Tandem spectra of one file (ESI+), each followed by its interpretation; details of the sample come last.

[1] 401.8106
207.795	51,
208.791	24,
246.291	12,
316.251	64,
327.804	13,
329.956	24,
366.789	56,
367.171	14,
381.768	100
Likely inorganic or metal-containing ion. Confidence 0.65. Eluted at 0.8 min.

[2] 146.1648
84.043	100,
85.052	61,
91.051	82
Best ion formula, uncertain: C7H20N3+. Much of the strong signal is not assigned to this ion. Eluted at 1.8 min.

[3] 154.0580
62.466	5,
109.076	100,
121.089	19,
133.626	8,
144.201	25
Best ion formula, uncertain: C4H9N3NaO2+. Another ion of the same compound would help confirm this. Much of the strong signal is not assigned to this ion. Eluted at 1.3 min.

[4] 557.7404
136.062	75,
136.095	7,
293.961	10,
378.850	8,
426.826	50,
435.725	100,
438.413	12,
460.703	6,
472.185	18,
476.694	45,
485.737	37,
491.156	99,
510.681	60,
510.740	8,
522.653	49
Likely inorganic or metal-containing ion. Confidence 0.65. Eluted at 0.6 min.

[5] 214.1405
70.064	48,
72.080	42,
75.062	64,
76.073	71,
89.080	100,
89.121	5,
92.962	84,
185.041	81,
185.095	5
Best ion formula, uncertain: C9H21NNaO3+. Another ion of the same compound would help confirm this. Much of the strong signal is not assigned to this ion. Eluted at 1.5 min.

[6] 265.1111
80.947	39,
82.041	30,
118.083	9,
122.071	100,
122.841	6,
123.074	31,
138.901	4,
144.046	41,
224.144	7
Composition C12H17N4OS+; not identified further. Class: Diazines. A better scan would help confirm this. Confidence 0.97. Eluted at 1.3 min.
Peak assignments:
  122.071 C6H8N3+ loss of C6H9NOS

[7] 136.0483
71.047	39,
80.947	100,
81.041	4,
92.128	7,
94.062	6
Best ion formula, uncertain: C4H7N3NaO+. Another ion of the same compound would help confirm this. Much of the strong signal is not assigned to this ion. Eluted at 1.3 min.

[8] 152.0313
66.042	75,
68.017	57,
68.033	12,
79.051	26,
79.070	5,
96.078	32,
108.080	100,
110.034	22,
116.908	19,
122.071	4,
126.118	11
Low-mass fragments fit 110.034 C4H4N3O+. Eluted at 1.7 min.

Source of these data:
Organism: Homo sapiens
MS platform: 6540 Q-TOF LC/MS
Sample metadata: treatment: IL-12/IL-18 plus anti-CD3/CD28; time: 16 h; material: MAIT cells (CD161+ TCR Va7.2+), intracellular extract
Dataset: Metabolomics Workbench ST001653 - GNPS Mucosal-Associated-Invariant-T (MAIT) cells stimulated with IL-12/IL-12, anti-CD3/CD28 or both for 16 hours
